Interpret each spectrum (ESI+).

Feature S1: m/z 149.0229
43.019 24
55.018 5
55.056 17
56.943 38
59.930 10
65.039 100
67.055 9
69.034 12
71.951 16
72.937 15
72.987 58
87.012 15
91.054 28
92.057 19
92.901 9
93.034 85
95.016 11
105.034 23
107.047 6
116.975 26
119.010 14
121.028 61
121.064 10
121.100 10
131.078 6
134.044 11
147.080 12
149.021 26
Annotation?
Ion formula C8H5O3+; adduct and structure open.

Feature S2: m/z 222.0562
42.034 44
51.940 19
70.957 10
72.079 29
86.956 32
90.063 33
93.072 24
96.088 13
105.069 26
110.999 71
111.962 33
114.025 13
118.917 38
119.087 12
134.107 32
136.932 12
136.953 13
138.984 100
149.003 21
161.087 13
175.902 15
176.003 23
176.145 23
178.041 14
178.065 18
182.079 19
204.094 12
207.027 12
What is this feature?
Mass differences fit CO2 to 178.065. By mass alone: 105.069 C8H9+, 42.034 C2H4N+. No formula scored well. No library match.

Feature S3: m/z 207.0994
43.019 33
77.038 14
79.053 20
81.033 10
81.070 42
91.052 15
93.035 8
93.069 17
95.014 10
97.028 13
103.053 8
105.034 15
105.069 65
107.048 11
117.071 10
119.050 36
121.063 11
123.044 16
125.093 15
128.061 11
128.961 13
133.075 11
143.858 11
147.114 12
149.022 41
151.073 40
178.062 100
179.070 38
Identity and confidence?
By mass alone: 105.069 C8H9+, 81.070 C6H9+, 77.038 C6H5+, 43.019 C2H3O+. No formula scored well. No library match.

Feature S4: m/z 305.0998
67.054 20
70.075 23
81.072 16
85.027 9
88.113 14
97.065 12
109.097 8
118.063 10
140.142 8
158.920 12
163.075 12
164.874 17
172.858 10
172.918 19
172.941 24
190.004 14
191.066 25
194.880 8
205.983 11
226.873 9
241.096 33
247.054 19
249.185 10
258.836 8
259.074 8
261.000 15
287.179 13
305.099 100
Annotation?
By mass alone: 97.065 C6H9O+, 88.113 C5H14N+, 67.054 C5H7+. No formula scored well. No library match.

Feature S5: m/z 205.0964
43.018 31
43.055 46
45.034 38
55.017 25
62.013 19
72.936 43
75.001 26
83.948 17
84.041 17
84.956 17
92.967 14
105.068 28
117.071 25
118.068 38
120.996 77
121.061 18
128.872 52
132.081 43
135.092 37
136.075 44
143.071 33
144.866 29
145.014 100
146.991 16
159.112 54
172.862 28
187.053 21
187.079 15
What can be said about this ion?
Tentative composition C11H13N2O2+. Some main peaks are unassigned, so the spectrum may be mixed.

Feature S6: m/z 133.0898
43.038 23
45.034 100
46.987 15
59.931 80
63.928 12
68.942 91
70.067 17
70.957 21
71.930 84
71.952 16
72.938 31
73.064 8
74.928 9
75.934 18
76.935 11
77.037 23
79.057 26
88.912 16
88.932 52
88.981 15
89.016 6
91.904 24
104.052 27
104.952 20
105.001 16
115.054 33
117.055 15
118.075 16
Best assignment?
No formula scored well. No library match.

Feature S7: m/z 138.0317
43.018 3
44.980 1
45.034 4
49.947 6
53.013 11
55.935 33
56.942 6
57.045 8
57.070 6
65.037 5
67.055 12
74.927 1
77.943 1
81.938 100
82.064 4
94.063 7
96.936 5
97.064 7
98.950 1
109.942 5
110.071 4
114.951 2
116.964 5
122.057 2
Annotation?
By mass alone: 57.070 C4H9+, 57.045 C2H5N2+. No formula scored well. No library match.

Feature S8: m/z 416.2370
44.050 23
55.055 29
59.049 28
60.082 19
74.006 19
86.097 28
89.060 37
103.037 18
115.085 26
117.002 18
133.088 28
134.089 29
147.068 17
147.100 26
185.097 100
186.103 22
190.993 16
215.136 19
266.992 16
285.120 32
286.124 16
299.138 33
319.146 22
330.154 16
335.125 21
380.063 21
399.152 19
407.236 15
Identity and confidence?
By mass alone: 89.060 C4H9O2+, 86.097 C5H12N+, 60.082 C3H10N+, 59.049 C3H7O+, 55.055 C4H7+, 44.050 C2H6N+. No formula scored well. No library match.

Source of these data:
Source: Homo sapiens
MS platform: 6545 Q-TOF LC/MS
Data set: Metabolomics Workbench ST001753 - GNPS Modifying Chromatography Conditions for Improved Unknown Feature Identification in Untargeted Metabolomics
